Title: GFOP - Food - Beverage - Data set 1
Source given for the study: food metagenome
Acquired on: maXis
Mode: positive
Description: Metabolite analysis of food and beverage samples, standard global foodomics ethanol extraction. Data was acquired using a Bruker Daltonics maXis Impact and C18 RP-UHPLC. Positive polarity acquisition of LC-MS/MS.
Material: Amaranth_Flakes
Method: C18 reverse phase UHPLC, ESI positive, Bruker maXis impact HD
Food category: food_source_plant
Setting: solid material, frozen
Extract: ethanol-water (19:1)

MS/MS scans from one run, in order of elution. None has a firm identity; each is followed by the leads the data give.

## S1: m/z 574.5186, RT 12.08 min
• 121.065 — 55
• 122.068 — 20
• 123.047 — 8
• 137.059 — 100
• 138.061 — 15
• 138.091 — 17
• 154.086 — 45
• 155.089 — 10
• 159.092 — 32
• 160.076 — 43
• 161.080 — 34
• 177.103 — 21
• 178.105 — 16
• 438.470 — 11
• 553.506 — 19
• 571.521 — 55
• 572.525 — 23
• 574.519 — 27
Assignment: Ion C37H68NO3+, likely [M+H]+ of C37H67NO3; structure open. Class: Phenols.
Assigned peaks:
574.519 = precursor
160.076 = C10H10NO+
154.086 = C8H12NO2+
138.091 = C8H12NO+
137.059 = C8H9O2+
121.065 = C8H9O+

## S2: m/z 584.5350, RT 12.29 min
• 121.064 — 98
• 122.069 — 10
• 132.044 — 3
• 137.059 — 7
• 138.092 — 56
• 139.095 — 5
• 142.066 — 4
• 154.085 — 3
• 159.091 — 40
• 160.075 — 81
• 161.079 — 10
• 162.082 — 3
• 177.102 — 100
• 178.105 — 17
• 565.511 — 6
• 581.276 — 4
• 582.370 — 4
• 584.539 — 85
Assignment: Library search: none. No confident formula. By mass alone: 159.091 C10H11N2+, 138.092 C8H12NO+. Commonly read as 159.091 (tryptophan immonium), though other structures fit.

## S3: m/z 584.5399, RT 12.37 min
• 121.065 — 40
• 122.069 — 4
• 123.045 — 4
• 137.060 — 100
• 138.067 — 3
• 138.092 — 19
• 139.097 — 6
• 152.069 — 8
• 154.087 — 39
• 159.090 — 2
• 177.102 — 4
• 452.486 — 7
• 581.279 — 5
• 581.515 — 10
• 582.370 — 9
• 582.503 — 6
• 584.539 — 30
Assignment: Best ion formula, uncertain: C39H70NO2+.
Assigned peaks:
584.539 = precursor
154.087 = C8H12NO2+
138.092 = C8H12NO+
137.060 = C8H9O2+
123.045 = C7H7O2+
121.065 = C8H9O+

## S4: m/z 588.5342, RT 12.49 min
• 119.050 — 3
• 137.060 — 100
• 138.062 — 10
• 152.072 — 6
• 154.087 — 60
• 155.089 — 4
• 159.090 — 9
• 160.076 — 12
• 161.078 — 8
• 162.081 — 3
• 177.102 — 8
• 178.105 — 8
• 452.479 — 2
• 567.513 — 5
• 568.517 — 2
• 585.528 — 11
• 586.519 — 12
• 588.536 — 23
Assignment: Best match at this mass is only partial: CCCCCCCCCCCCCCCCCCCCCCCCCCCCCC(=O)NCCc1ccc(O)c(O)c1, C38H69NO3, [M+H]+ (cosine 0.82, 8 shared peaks). Candidate ion formulas, none certain: C38H70NO3+ 0.45. By mass alone: 154.087 C8H12NO2+.

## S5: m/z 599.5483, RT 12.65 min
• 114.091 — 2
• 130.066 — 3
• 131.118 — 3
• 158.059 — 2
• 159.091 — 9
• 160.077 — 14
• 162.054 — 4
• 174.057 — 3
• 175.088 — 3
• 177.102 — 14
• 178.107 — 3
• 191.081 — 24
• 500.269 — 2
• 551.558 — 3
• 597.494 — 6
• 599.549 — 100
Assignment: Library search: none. No confident formula. By mass alone: 159.091 C10H11N2+, 131.118 C6H15N2O+, 114.091 C6H12NO+. Commonly read as 159.091 (tryptophan immonium), though other structures fit.

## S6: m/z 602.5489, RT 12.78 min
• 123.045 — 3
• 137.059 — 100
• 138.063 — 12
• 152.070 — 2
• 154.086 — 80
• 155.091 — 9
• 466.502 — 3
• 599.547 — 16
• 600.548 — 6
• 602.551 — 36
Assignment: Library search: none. Candidate ion formulas, none certain: C39H72NO3+ 0.25. By mass alone: 154.086 C8H12NO2+.

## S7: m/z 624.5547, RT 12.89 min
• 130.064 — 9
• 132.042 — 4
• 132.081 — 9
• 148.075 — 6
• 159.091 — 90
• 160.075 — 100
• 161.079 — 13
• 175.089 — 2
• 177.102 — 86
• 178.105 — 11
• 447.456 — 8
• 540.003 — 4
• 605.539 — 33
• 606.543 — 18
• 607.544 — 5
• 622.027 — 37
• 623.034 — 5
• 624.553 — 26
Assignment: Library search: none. No confident formula. Mass differences fit H2O to 606.543. By mass alone: 159.091 C10H11N2+, 132.081 C9H10N+. Commonly read as 159.091 (tryptophan immonium), though other structures fit.

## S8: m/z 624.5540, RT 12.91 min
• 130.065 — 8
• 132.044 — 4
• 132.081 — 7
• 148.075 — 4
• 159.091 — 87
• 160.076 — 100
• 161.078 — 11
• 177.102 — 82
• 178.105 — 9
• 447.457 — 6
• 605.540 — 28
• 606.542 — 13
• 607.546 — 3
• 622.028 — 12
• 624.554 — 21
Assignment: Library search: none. No confident formula. By mass alone: 159.091 C10H11N2+, 132.081 C9H10N+, 130.065 C9H8N+. Commonly read as 159.091 (tryptophan immonium), though other structures fit.
